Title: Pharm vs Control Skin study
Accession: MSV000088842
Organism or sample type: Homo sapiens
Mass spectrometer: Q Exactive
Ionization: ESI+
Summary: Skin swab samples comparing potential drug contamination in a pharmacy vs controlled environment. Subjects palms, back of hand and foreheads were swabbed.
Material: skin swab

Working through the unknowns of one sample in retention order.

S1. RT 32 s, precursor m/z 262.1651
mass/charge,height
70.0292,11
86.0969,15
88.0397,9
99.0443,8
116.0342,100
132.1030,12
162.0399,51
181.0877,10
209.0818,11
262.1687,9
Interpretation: Likely formula C12H23NO5 ([M+H]+, ion C12H24NO5+). Likely class: Carboxylic acids and derivatives. (p = 0.89).
Assigned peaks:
m/z 70.0292 C3H4NO+ (C9H20O4 lost)
m/z 86.0969 C5H12N+ (C7H12O5 lost)
m/z 88.0397 C3H6NO2+ (C9H18O3 lost)
m/z 99.0443 C5H7O2+ (C7H17NO3 lost)
m/z 116.0342 C4H6NO3+ (C8H18O2 lost)
m/z 132.1030 C6H14NO2+ (C6H10O3 lost)
m/z 162.0399 C5H8NO5+ (C7H16 lost)

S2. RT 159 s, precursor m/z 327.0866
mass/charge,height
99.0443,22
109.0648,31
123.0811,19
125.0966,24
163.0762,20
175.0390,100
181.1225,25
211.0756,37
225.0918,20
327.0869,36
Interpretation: Low-mass fragments fit 125.0966 C8H13O+, 109.0648 C7H9O+, 99.0443 C5H7O2+.

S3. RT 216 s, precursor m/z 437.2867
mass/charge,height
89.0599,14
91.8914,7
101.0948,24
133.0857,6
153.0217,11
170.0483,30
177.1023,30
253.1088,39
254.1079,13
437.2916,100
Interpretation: Low-mass fragments fit 133.0857 C6H13O3+, 89.0599 C4H9O2+.

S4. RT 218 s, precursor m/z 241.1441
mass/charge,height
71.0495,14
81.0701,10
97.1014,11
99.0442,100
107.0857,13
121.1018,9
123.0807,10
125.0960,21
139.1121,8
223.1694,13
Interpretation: Likely formula C13H20O4 ([M+H]+, ion C13H21O4+). (p = 0.76).
Structure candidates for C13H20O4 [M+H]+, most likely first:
9% 6,6-dimethylundecane-2,5,7,10-tetrone, CC(=O)CCC(=O)C(C)(C)C(=O)CCC(C)=O (in silico)
8% tridecane-2,5,9,12-tetrone, CC(=O)CCC(=O)CCCC(=O)CCC(C)=O
83% none of these
Assigned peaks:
m/z 71.0495 C4H7O+ (C9H14O3 lost)
m/z 81.0701 C6H9+ (C7H12O4 lost)
m/z 97.1014 C7H13+ (C6H8O4 lost)
m/z 99.0442 C5H7O2+ (C8H14O2 lost)
m/z 107.0857 C8H11+ (C5H10O4 lost)
m/z 121.1018 C9H13+ (C4H8O4 lost)
m/z 123.0807 C8H11O+ (C5H10O3 lost)
m/z 125.0960 C8H13O+ (C5H8O3 lost)
m/z 139.1121 C9H15O+ (C4H6O3 lost)
